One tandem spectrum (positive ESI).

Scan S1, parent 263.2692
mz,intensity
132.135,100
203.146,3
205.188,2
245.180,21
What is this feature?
Tentative composition C14H35N2O2+. This scan alone may not settle the call. Much of the strong signal is not assigned to this ion. Retention time: 14.8 min.

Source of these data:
Acquired on: LTQ Velos ETD
Sample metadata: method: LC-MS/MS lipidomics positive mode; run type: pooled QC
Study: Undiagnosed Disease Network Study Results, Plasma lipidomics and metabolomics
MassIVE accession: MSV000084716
